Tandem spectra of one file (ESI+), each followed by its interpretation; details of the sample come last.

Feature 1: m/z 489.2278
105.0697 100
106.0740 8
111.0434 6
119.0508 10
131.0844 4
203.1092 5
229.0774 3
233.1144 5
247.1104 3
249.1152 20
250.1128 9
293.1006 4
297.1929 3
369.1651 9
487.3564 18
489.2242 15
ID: Tentative composition C30H33O6+. This ion alone may not settle the call. Confidence 0.77. Eluted at 6.9 min.
Annotated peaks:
105.0697: C8H9+
111.0434: C6H7O2+
369.1651: C29H21+
489.2242: precursor

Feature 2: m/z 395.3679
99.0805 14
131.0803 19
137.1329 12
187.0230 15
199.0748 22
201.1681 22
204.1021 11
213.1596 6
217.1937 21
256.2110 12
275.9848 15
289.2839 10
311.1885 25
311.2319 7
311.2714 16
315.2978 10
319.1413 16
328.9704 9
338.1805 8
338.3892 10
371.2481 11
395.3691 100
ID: Tentative composition C29H47+. A better scan would help confirm this. Some main peaks are unassigned, so the spectrum may be mixed. Eluted at 7.1 min.

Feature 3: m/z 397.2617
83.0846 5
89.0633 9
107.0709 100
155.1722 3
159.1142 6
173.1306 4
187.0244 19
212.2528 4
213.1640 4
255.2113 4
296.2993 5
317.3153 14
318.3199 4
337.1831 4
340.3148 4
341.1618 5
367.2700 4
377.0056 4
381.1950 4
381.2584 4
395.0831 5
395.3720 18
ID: Tentative composition C19H41O6S+. Confidence 0.58. Eluted at 7.0 min.
Chance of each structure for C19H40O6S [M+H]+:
CCCCCCCCCCCC(CCS(=O)(=O)O)COCCOCCO 0.21
CCCCCCC(CCCC)COCCOCCOCCCS(=O)(=O)O 0.14
not listed 0.65
Annotated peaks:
83.0846: C6H11+
107.0709: C4H11O3+
213.1640: C16H21+

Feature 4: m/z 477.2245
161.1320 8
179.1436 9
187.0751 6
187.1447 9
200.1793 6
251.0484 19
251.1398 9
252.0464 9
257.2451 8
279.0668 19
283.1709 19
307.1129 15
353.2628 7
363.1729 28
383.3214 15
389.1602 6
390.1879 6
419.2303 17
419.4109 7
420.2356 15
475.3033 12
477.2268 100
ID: Fragments with one fitting formula: 161.1320 C12H17+. Eluted at 7.1 min.

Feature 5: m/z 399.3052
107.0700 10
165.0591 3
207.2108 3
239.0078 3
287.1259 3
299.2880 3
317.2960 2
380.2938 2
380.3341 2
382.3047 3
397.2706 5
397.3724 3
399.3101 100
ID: Tentative composition C21H44NaO5+. This ion alone may not settle the call. Eluted at 7.0 min.

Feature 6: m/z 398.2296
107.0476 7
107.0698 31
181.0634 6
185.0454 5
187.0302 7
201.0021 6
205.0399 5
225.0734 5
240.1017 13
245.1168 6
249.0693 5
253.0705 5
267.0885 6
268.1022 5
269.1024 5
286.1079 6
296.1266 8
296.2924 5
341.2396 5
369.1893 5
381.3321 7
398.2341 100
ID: The ion is C24H32NO4+. A better scan would help confirm this. Eluted at 7.0 min.

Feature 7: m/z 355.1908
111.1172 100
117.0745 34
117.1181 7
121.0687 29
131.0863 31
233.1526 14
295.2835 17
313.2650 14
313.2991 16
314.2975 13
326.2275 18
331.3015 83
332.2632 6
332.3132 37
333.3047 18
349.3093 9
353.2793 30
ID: Tentatively 2,2,4-Trimethylpentane-1,3-diyl dibenzoate, CC(C)C(OC(=O)c1ccccc1)C(C)(C)COC(=O)c1ccccc1 (C22H26O4, [M+H]+). Some main peaks are unassigned, so the spectrum may be mixed. Eluted at 6.9 min.

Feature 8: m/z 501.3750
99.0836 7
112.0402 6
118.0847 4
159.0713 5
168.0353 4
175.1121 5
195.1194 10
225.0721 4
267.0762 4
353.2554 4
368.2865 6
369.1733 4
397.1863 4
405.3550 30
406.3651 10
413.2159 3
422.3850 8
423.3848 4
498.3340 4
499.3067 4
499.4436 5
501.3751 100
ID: Tentative composition C26H54NaO7+. This ion alone may not settle the call. Eluted at 7.2 min.

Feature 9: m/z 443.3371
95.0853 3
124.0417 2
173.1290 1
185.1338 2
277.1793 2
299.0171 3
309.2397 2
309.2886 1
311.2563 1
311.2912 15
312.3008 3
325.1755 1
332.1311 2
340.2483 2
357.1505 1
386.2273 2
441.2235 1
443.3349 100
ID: Tentative composition C25H47O6+. A better scan would help confirm this. Eluted at 6.8 min.

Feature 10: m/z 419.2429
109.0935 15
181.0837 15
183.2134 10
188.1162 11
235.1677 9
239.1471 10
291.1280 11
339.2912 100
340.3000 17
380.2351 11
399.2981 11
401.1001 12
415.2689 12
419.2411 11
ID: The ion is C19H40NaO6S+. A better scan would help confirm this. Some main peaks are unassigned, so the spectrum may be mixed. Eluted at 7.0 min.

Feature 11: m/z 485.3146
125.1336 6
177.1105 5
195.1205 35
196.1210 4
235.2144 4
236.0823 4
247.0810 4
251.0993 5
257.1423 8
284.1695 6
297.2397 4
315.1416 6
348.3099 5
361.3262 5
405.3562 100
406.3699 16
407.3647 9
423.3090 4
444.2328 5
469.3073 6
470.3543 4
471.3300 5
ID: Likely formula C23H48O8S ([M+H]+, ion C23H49O8S+). Class: Organic sulfuric acids and derivatives. A better scan would help confirm this. Confidence 0.92. Eluted at 7.2 min.
Chance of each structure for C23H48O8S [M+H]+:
CCCCCCCCCCCCCCCOCCOCCOCCOCCOS(=O)(=O)O 0.46
not listed 0.54
Annotated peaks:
125.1336: C9H17+
195.1205: C12H19S+
405.3562: C23H49O5+

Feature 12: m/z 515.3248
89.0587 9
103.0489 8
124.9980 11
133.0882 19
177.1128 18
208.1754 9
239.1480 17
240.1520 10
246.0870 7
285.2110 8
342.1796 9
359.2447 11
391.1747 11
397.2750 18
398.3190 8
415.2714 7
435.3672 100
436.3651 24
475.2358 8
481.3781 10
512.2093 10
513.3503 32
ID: Tentative composition C24H51O9S+. A better scan would help confirm this. Confidence 0.72. Eluted at 6.8 min.
Chance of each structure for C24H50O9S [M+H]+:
CCCCCCCCCCCCCCOCCOCCOCCOCCOCCOS(=O)(=O)O 0.27
CCCCCCCCCCOCCCOCCCOCCCOCCCOCCOS(=O)(=O)O 0.08
not listed 0.65
Annotated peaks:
89.0587: C4H9O2+
177.1128: C8H17O4+
240.1520: C17H20O+•
397.2750: C23H41O3S+
415.2714: C22H39O7+
435.3672: C24H51O6+

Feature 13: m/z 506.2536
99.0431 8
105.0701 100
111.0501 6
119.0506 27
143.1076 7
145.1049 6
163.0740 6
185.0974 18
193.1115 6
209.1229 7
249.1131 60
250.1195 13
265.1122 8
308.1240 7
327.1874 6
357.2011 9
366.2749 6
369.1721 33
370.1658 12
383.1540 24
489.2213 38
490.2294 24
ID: Fragments with one fitting formula: 143.1076 C8H15O2+, 105.0701 C8H9+. Eluted at 6.9 min.

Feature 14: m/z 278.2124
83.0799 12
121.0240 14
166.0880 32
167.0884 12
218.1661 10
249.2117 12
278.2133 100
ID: Tentative composition C17H28NO2+. Eluted at 7.1 min.

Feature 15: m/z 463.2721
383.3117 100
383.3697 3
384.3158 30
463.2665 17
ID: Tentatively 2-[2-(2-pentadecoxyethoxy)ethoxy]ethyl hydrogen sulfate, CCCCCCCCCCCCCCCOCCOCCOCCOS(=O)(=O)O or a related isomer (C21H44O7S, [M+Na]+). Class: Organic sulfuric acids and derivatives. Confidence 0.69. Eluted at 7.1 min.
Chance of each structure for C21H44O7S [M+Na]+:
2-[2-(2-pentadecoxyethoxy)ethoxy]ethyl hydrogen sulfate, CCCCCCCCCCCCCCCOCCOCCOCCOS(=O)(=O)O 0.69
not listed 0.31
Annotated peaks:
383.3117: C21H44NaO4+
463.2665: precursor

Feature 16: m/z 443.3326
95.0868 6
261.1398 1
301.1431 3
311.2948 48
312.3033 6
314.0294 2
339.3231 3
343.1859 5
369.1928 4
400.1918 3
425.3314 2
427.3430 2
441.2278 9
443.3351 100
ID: Tentative composition C25H47O6+. A better scan would help confirm this. Confidence 0.65. Eluted at 6.8 min.
Annotated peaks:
311.2948: C20H39O2+
339.3231: C22H43O2+
443.3351: precursor

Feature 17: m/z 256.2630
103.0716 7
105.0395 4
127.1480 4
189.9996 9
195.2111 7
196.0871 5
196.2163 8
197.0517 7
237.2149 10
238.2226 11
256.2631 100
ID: Tentative composition C16H34NO+. Eluted at 7.0 min.

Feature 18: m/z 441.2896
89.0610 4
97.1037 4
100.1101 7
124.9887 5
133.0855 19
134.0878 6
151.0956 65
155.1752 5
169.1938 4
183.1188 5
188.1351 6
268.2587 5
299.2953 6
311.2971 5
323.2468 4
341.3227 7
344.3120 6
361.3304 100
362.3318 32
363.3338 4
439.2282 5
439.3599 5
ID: Tentatively 2-[2-(2-pentadecoxyethoxy)ethoxy]ethyl hydrogen sulfate, CCCCCCCCCCCCCCCOCCOCCOCCOS(=O)(=O)O or a related isomer (C21H44O7S, [M+H]+). A better scan would help confirm this. Confidence 0.63. Eluted at 7.1 min.
Chance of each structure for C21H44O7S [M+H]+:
2-[2-(2-pentadecoxyethoxy)ethoxy]ethyl hydrogen sulfate, CCCCCCCCCCCCCCCOCCOCCOCCOS(=O)(=O)O 0.63
not listed 0.37
Annotated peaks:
133.0855: C6H13O3+
151.0956: C6H15O4+
169.1938: C12H25+
183.1188: C11H19S+
299.2953: C19H39O2+
361.3304: C21H45O4+

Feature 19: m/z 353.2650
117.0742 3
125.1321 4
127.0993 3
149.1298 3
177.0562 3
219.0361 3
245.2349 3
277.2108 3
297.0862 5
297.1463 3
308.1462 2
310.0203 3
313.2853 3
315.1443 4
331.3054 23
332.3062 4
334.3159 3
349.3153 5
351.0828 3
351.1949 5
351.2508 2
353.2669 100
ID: Tentative composition C19H38NaO4+. This ion alone may not settle the call. Eluted at 7.1 min.

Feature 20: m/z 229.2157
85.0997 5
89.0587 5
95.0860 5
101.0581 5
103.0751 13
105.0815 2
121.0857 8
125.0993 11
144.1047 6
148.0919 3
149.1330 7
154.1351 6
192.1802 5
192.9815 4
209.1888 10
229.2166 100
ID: Likely formula C14H28O2 ([M+H]+, ion C14H29O2+). Eluted at 6.9 min.

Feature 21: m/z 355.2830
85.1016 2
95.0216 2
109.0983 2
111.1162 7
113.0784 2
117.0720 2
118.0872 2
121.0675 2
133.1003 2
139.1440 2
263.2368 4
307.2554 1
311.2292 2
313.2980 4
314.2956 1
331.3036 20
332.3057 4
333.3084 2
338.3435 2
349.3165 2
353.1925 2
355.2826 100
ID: Tentative composition C21H39O4+. Eluted at 7.0 min.

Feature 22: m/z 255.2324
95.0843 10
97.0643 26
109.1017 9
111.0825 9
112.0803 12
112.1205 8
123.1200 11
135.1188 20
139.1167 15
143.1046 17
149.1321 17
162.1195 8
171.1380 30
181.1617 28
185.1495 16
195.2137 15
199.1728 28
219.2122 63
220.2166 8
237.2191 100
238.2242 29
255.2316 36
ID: The ion is C16H31O2+. Eluted at 7.1 min.

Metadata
Species: Homo sapiens
Mass spectrometer: maXis
Preparation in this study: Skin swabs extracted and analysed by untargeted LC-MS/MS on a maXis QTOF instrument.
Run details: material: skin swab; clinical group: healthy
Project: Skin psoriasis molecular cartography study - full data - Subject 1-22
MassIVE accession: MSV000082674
